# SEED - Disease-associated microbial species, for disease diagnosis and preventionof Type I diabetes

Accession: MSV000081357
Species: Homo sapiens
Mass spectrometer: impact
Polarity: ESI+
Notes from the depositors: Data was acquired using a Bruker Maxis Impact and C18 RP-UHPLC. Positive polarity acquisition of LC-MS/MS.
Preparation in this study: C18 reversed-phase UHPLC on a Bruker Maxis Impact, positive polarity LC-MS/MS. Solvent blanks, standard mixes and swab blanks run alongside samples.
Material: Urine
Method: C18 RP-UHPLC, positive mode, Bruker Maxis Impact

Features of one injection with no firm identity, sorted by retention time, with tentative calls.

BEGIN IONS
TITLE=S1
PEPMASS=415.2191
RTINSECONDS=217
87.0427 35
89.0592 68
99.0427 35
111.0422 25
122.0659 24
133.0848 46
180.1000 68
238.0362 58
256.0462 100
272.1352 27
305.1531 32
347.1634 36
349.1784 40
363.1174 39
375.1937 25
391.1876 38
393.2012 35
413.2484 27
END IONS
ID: Candidate ion formulas, none certain: C23H31N2O5+ (score 0.13, explains 71%). Fragments with one fitting formula: 89.0592 C4H9O2+, 87.0427 C4H7O2+. Commonly read as 89.0592 (polyethylene glycol unit), though other structures fit.

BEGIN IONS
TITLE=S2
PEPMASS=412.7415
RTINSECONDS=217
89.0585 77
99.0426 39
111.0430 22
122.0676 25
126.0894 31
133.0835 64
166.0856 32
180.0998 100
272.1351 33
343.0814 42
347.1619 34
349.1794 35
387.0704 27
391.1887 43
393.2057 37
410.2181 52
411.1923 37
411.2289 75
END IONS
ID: Fragments with one fitting formula: 89.0585 C4H9O2+. Commonly read as 89.0585 (polyethylene glycol unit), though other structures fit.

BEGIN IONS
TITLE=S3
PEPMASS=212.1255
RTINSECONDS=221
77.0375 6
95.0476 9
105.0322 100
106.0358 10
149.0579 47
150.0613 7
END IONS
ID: Likely 2-ethoxyethyl benzoate, CCOCCOC(=O)c1ccccc1 (C11H14O3, [M+NH4]+). Confidence 0.73.
Fragment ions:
- m/z 149.0579 C9H9O2+ (piece *CCOC(=O)c1ccccc1)
- m/z 105.0322 C7H5O+ benzoyl
- m/z 95.0476 C6H7O+
- m/z 77.0375 C6H5+ phenyl
Ranked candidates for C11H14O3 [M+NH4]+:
- 2-ethoxyethyl benzoate, CCOCCOC(=O)c1ccccc1 0.73
- 2-ethoxy-2-phenyl-1,3-dioxolane, CCOC1(c2ccccc2)OCCO1 0.06
- other 0.21

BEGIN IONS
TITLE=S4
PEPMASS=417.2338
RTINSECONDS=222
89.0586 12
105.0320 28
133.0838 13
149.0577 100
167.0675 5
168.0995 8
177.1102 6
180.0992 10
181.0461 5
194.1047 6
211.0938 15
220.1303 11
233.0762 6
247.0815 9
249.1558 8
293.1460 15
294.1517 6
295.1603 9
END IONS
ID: Best ion formula, uncertain: C21H34N2NaO5+. This ion alone may not settle the call. Confidence 0.63.
Fragment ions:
- m/z 295.1603 C13H24N2NaO4+
- m/z 249.1558 C12H22N2NaO2+
- m/z 233.0762 C11H14NaO4+
- m/z 181.0461 C7H10NaO4+

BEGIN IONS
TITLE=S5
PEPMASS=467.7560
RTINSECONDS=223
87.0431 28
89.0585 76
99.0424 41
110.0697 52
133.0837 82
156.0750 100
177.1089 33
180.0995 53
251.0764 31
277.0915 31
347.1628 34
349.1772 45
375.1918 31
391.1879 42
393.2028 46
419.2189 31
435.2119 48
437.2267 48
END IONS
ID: Fragments with one fitting formula: 89.0585 C4H9O2+, 87.0431 C4H7O2+. Commonly read as 89.0585 (polyethylene glycol unit), though other structures fit.

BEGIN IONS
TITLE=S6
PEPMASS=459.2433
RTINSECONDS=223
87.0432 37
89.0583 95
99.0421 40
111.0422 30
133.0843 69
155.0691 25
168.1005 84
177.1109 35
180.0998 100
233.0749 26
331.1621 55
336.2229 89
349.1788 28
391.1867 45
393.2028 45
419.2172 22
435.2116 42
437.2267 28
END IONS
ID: Fragments with one fitting formula: 89.0583 C4H9O2+, 87.0432 C4H7O2+. Commonly read as 89.0583 (polyethylene glycol unit), though other structures fit.

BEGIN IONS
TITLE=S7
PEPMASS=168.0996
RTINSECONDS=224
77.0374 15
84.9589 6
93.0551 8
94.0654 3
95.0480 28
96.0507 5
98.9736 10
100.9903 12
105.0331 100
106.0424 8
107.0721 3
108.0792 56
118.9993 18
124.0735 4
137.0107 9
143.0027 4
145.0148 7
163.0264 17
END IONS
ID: Candidate ion formulas, none certain: C9H14NO2+ (score 0.43, explains 51%). Mass differences fit C2H4O2 to 108.0792, C3H9NO2 to 77.0374.

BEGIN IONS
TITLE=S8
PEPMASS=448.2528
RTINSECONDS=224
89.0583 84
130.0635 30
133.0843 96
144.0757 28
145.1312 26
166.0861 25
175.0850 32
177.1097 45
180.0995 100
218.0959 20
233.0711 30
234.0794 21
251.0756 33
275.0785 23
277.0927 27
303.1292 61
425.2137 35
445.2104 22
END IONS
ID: Fragments with one fitting formula: 89.0583 C4H9O2+. Commonly read as 89.0583 (polyethylene glycol unit), though other structures fit.
